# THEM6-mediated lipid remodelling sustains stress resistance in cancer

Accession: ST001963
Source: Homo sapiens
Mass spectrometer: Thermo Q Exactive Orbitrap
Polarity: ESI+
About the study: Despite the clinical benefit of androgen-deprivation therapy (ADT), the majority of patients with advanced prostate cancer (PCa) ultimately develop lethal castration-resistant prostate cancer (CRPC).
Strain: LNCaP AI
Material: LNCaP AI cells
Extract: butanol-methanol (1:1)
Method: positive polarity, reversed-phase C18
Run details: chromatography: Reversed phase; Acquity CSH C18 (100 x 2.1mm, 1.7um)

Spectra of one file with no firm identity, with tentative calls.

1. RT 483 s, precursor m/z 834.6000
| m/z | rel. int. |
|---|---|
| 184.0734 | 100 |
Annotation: Ion C48H85NO8P+, likely [M+H]+ of C48H84NO8P; structure open. Likely class: Glycerophospholipids.
Peak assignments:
- 184.0734 C5H15NO4P+

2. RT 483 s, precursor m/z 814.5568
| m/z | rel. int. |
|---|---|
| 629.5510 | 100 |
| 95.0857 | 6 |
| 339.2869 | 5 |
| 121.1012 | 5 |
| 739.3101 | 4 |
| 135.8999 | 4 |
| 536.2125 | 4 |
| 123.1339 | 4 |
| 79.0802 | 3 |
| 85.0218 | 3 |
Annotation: Best ion formula, uncertain: C42H82NNaO10P+.
Peak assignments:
- 95.0857 C7H11+
- 121.1012 C9H13+
- 339.2869 C19H40NaO3+

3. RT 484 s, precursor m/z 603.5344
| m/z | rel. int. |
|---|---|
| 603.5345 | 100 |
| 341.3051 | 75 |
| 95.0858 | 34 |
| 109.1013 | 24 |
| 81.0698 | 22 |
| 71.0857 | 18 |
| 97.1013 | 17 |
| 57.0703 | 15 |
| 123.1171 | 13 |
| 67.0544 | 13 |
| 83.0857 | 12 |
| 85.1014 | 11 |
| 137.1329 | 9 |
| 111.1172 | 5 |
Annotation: Ion C39H71O4+, likely [M+H-H2O]+ of C39H72O5; structure open.
Peak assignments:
- 57.0703 C4H9+
- 67.0544 C5H7+
- 71.0857 C5H11+
- 81.0698 C6H9+
- 83.0857 C6H11+
- 85.1014 C6H13+
- 95.0858 C7H11+
- 97.1013 C7H13+
- 109.1013 C8H13+
- 111.1172 C8H15+
- 123.1171 C9H15+
- 137.1329 C10H17+
- 341.3051 C21H41O3+
- 603.5345 C39H71O4+ (precursor)

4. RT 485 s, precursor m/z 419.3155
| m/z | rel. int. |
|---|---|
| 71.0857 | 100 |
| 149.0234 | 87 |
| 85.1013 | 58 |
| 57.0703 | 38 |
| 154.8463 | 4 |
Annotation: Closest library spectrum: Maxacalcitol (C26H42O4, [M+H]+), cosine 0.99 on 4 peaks; too weak to name it. Candidate ion formulas, none certain: C26H43O4+, score 0.87. Top candidate: [M+H]+ of C26H42O4. If C26H43O4+: assigned ions: 149.0234 C8H5O3+, 85.1013 C6H13+, 71.0857 C5H11+, 57.0703 C4H9+.

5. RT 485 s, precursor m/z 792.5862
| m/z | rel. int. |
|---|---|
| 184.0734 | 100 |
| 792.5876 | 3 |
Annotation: Ion C46H83NO7P+, likely [M+H]+ of C46H82NO7P; structure open. Likely class: Glycerophospholipids.
Peak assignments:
- 184.0734 C5H15NO4P+
- 792.5876 C46H83NO7P+ (precursor)

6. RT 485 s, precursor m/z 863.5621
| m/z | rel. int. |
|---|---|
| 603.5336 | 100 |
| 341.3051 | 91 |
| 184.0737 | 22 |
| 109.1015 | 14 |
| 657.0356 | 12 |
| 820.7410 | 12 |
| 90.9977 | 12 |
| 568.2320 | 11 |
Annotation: Likely the lipid PI 36:2 (C45H83O13P, [M+H]+).
Peak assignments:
- 109.1015 C8H13+
- 184.0737 C9H12O4+•
- 341.3051 C21H41O3+
- 603.5336 C39H71O4+

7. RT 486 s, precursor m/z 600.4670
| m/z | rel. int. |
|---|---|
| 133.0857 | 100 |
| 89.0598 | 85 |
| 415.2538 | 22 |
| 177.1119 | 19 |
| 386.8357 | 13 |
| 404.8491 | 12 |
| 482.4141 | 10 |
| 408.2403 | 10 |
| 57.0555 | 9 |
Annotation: Likely Polidocanol, CCCCCCCCCCCCOCCOCCOCCOCCOCCOCCOCCOCCOCCO or a close isomer (C30H62O10, [M+NH4]+). Likely class: Organooxygen compounds.
Peak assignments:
- 89.0598 C4H9O2+
- 133.0857 C6H13O3+
- 177.1119 C8H17O4+
- 415.2538 C18H39O10+
Possible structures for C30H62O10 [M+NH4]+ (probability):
- Polidocanol, CCCCCCCCCCCCOCCOCCOCCOCCOCCOCCOCCOCCOCCO (0.70)
- other (0.30)

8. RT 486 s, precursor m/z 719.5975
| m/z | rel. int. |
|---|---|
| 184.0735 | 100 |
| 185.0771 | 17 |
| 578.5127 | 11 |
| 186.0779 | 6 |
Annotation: [M+H]+ of SM 35:1;O2, C40H81N2O6P. What was isolated is the M+2 isotope of that ion.

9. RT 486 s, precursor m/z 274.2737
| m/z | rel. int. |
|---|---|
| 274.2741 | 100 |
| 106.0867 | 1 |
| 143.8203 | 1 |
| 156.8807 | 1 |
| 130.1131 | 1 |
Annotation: Best ion formula, uncertain: C16H36NO2+.

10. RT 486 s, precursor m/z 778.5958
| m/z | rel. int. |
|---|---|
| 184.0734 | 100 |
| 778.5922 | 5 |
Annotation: Best ion formula, uncertain: C42H85NO9P+.
Peak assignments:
- 184.0734 C5H15NO4P+
- 778.5922 C42H85NO9P+ (precursor)

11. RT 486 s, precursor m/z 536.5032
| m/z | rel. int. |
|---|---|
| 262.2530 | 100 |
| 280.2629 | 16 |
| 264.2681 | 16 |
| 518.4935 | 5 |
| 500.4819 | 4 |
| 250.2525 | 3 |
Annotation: Tentatively the lipid Cer 34:2;O2 (C34H65NO3, [M+H]+).
Peak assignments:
- 262.2530 C18H32N+
- 264.2681 C18H34N+
- 280.2629 C18H34NO+
- 500.4819 C34H62NO+
- 518.4935 C34H64NO2+

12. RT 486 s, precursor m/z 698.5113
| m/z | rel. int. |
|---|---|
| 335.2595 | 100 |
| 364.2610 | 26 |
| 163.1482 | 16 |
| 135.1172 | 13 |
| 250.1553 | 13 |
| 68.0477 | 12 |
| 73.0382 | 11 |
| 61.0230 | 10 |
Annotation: Best ion formula, uncertain: C39H73NO7P+. Likely class: Glycerophospholipids.
Peak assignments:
- 135.1172 C10H15+
- 163.1482 C12H19+
- 335.2595 C21H35O3+
- 364.2610 C18H39NO4P+

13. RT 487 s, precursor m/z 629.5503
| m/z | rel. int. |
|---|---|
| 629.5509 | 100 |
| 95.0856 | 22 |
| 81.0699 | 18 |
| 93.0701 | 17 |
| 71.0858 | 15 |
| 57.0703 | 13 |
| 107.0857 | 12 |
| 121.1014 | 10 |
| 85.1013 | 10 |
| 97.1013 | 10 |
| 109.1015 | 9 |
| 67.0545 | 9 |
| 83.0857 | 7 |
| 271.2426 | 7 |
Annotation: Best ion formula, uncertain: C41H73O4+.
Peak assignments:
- 57.0703 C4H9+
- 67.0545 C5H7+
- 71.0858 C5H11+
- 81.0699 C6H9+
- 83.0857 C6H11+
- 85.1013 C6H13+
- 93.0701 C7H9+
- 95.0856 C7H11+
- 97.1013 C7H13+
- 107.0857 C8H11+
- 109.1015 C8H13+
- 121.1014 C9H13+
- 271.2426 C20H31+
- 629.5509 C41H73O4+ (precursor)

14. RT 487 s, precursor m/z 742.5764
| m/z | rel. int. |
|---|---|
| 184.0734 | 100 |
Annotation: Ion C42H81NO7P+, likely [M+H]+ of C42H80NO7P; structure open. Likely class: Glycerophospholipids.
Peak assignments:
- 184.0734 C5H15NO4P+

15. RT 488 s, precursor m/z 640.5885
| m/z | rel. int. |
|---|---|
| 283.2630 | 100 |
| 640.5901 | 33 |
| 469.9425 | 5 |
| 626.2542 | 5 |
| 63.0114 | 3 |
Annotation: Best ion formula, uncertain: C39H78NO5+.
Peak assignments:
- 283.2630 C18H35O2+
- 640.5901 C39H78NO5+ (precursor)

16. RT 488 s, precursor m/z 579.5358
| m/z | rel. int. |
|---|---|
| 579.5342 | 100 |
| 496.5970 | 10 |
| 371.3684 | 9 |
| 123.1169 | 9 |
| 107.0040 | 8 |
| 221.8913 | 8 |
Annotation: The ion is C37H71O4+. A better scan would help confirm this.

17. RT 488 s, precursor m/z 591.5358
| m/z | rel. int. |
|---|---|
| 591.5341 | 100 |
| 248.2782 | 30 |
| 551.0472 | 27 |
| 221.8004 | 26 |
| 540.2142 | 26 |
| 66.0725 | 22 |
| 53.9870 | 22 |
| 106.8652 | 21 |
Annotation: The ion is C38H71O4+. A better scan would help confirm this. Much of the strong signal is not assigned to this ion.

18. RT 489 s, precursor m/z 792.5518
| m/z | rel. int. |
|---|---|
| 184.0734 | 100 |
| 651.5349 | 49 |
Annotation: Best ion formula, uncertain: C45H79NO8P+. Likely class: Glycerophospholipids.
Peak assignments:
- 184.0734 C5H15NO4P+
- 651.5349 C43H71O4+

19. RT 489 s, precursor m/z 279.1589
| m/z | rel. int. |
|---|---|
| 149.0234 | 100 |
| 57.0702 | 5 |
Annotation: Tentatively Dibutyl phthalate, CCCCOC(=O)c1ccccc1C(=O)OCCCC or a related isomer (C16H22O4, [M+H]+). Likely class: Benzene and substituted derivatives.
Peak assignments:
- 57.0702 C4H9+
- 149.0234 C8H5O3+
Possible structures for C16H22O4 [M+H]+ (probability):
- Dibutyl phthalate, CCCCOC(=O)c1ccccc1C(=O)OCCCC (0.48)
- Octyl hydrogen phthalate, CCCCCCCCOC(=O)c1ccccc1C(=O)O (0.08)
- Diisobutyl phthalate, CC(C)COC(=O)c1ccccc1C(=O)OCC(C)C (0.06)
- Butyl isobutyl phthalate, CCCCOC(=O)c1ccccc1C(=O)OCC(C)C (0.05)
- other (0.33)

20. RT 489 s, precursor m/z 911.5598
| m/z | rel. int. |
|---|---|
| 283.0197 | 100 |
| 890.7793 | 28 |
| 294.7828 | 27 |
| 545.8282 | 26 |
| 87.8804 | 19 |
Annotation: Likely the lipid PI 38:3 (C47H85O13P, [M+Na]+). A better scan would help confirm this.
Peak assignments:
- 283.0197 C6H13NaO9P+

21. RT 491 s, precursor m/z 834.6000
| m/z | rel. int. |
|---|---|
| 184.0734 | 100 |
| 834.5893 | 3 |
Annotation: Ion C48H85NO8P+, likely [M+H]+ of C48H84NO8P; structure open. Likely class: Glycerophospholipids.
Peak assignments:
- 184.0734 C5H15NO4P+

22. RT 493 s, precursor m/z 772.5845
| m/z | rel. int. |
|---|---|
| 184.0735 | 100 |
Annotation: Best ion formula, uncertain: C43H83NO8P+. Likely class: Glycerophospholipids.
Peak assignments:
- 184.0735 C5H15NO4P+

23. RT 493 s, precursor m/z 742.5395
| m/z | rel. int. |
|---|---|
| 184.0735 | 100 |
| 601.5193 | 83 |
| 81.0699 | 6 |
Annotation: Best ion formula, uncertain: C39H78NNaO8P+. This ion alone may not settle the call.
Peak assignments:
- 81.0699 C6H9+

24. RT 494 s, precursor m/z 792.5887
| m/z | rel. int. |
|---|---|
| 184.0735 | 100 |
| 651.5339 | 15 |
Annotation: Ion C46H83NO7P+, likely [M+H]+ of C46H82NO7P; structure open.
Peak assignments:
- 184.0735 C5H15NO4P+

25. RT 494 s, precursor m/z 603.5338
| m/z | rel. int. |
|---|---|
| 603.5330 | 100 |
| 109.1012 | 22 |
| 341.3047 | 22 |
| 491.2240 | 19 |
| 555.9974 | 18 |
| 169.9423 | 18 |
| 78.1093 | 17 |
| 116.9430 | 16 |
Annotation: Best ion formula, uncertain: C39H71O4+. A better scan would help confirm this.

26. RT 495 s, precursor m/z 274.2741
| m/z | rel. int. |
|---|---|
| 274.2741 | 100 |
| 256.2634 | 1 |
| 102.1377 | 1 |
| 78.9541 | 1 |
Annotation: The ion is C16H36NO2+.

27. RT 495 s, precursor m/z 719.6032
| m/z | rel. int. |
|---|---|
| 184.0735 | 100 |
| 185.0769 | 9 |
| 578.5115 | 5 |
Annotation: Ion C40H84N2O6P+, likely [M+H]+ of C40H83N2O6P; structure open.
Peak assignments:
- 184.0735 C5H15NO4P+

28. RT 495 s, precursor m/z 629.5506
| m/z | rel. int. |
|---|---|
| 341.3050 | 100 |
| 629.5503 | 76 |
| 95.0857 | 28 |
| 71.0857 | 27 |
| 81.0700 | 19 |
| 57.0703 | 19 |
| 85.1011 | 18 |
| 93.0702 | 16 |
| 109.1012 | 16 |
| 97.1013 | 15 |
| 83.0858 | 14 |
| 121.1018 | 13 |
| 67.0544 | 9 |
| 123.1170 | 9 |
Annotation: Best ion formula, uncertain: C41H73O4+.
Peak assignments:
- 57.0703 C4H9+
- 67.0544 C5H7+
- 71.0857 C5H11+
- 81.0700 C6H9+
- 83.0858 C6H11+
- 85.1011 C6H13+
- 93.0702 C7H9+
- 95.0857 C7H11+
- 97.1013 C7H13+
- 109.1012 C8H13+
- 121.1018 C9H13+
- 123.1170 C9H15+
- 341.3050 C21H41O3+
- 629.5503 C41H73O4+ (precursor)

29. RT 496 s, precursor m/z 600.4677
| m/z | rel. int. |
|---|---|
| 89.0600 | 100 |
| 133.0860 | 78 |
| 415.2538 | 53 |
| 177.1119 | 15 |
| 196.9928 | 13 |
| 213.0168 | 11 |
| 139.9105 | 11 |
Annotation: Likely Polidocanol, CCCCCCCCCCCCOCCOCCOCCOCCOCCOCCOCCOCCOCCO or a close isomer (C30H62O10, [M+NH4]+). Likely class: Organooxygen compounds.
Peak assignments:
- 89.0600 C4H9O2+
- 133.0860 C6H13O3+
- 177.1119 C8H17O4+
- 415.2538 C18H39O10+
Possible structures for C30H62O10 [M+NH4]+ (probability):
- Polidocanol, CCCCCCCCCCCCOCCOCCOCCOCCOCCOCCOCCOCCOCCO (0.84)
- other (0.16)
